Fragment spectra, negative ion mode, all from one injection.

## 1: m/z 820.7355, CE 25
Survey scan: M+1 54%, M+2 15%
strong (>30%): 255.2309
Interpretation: Best ion formula, uncertain: C51H98NO6-. Estimated probability 0.83. Retention 957 s.
Annotated peaks: m/z 255.2309 C16H31O2-

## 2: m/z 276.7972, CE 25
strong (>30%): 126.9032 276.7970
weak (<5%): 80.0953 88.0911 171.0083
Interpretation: Likely inorganic or metal-containing ion. Estimated probability 0.65. Retention 957 s.

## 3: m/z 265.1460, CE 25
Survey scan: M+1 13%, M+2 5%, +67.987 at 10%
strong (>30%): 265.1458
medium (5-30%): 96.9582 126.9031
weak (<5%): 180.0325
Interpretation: Best ion formula, uncertain: C12H25O4S-. This scan alone may not settle the call. Retention 957 s.

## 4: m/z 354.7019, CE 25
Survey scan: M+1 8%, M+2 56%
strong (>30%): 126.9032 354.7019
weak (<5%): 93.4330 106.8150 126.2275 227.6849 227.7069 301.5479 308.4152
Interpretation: Likely inorganic or metal-containing ion. This scan alone may not settle the call. Estimated probability 0.78. Retention 958 s.

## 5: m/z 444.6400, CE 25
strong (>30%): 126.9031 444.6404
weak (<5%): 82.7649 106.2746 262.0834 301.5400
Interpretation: Likely inorganic or metal-containing ion. This scan alone may not settle the call. Estimated probability 0.78. Retention 958 s.

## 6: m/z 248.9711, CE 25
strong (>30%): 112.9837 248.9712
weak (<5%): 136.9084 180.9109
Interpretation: Likely inorganic or metal-containing ion. This scan alone may not settle the call. Estimated probability 0.78. Retention 958 s.

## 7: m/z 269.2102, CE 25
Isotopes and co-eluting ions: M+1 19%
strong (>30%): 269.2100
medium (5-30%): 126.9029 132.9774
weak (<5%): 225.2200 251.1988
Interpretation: Best ion formula, uncertain: C16H29O3-. This scan alone may not settle the call. Retention 958 s.

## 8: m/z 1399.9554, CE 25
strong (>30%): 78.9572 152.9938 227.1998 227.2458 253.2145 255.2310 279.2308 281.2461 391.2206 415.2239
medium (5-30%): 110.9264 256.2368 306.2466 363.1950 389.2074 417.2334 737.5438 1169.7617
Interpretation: Best ion formula, uncertain: C77H141O17P2-. Estimated probability 0.71. Retention 960 s.
Annotated peaks: m/z 415.2239 C28H31O3- | m/z 389.2074 C19H34O6P- | m/z 281.2461 C18H33O2- | m/z 279.2308 C18H31O2- | m/z 255.2310 C16H31O2- | m/z 253.2145 C16H29O2- | m/z 227.1998 C14H27O2- | m/z 152.9938 C3H6O5P-

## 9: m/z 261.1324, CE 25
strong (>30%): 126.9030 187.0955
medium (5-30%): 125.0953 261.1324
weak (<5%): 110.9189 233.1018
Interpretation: Best ion formula, uncertain: C12H21O6-. This scan alone may not settle the call. The spectrum may be mixed. Retention 961 s.

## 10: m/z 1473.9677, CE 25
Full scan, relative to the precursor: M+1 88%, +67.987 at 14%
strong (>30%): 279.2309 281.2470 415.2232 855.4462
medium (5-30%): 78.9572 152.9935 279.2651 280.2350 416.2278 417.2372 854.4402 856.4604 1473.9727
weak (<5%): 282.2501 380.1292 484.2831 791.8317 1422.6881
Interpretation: Best ion formula, uncertain: C83H143O17P2-. Estimated probability 0.64. Retention 962 s.
Annotated peaks: m/z 1473.9727 C83H143O17P2- precursor | m/z 417.2372 C21H38O6P- | m/z 415.2232 C21H36O6P- | m/z 281.2470 C18H33O2- | m/z 279.2309 C18H31O2-

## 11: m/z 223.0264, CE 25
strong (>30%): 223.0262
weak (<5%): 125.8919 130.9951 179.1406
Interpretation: Likely inorganic or metal-containing ion. This scan alone may not settle the call. Estimated probability 0.78. Retention 963 s.

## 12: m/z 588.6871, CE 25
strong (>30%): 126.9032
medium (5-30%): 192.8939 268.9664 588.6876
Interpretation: Likely inorganic or metal-containing ion. This scan alone may not settle the call. Estimated probability 0.78. Retention 964 s.

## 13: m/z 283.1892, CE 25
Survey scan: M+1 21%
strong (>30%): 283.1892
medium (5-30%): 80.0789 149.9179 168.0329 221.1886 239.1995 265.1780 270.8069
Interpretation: Likely formula C16H28O4 ([M-H]-, ion C16H27O4-). Likely class: Fatty Acyls. Estimated probability 0.95. Retention 965 s.
Annotated peaks: m/z 283.1892 C16H27O4- precursor | m/z 265.1780 C16H25O3- | m/z 239.1995 C15H27O2- | m/z 221.1886 C15H25O-

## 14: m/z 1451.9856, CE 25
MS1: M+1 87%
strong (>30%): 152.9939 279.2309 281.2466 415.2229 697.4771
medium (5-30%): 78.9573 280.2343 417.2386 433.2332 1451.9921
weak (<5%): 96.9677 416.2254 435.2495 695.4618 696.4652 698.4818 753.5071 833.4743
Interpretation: Best ion formula, uncertain: C81H145O17P2-. Estimated probability 0.66. Retention 966 s.
Annotated peaks: m/z 1451.9921 C81H145O17P2- precursor | m/z 433.2332 C21H38O7P- | m/z 417.2386 C21H38O6P- | m/z 415.2229 C21H36O6P- | m/z 281.2466 C18H33O2- | m/z 279.2309 C18H31O2- | m/z 152.9939 C3H6O5P-

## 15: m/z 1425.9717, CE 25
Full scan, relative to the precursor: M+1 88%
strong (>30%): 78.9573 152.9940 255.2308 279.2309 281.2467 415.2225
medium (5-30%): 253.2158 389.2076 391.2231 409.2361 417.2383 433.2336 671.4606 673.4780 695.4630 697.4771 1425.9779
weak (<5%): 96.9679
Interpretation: Best ion formula, uncertain: C79H143O17P2-. Likely class: Glycerophospholipids. Estimated probability 0.69. Retention 966 s.
Annotated peaks: m/z 1425.9779 C79H143O17P2- precursor | m/z 433.2336 C21H38O7P- | m/z 417.2383 C21H38O6P- | m/z 415.2225 C21H36O6P- | m/z 409.2361 C26H33O4- | m/z 391.2231 C19H36O6P- | m/z 389.2076 C19H34O6P- | m/z 281.2467 C18H33O2- | m/z 279.2309 C18H31O2- | m/z 255.2308 C16H31O2- | m/z 253.2158 C16H29O2- | m/z 152.9940 C3H6O5P-

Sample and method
Acquired on: Thermo Q Exactive Plus Orbitrap
Preparation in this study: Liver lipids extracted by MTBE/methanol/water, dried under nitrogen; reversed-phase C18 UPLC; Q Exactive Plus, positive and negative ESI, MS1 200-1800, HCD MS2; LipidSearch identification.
Run details: run type: pooled QC; method: negative mode, reversed phase C18; material: Liver; chromatography: Reversed phase; ACQUITY UPLC CSH C18 (100 x 2.1mm,1.7um)
Title: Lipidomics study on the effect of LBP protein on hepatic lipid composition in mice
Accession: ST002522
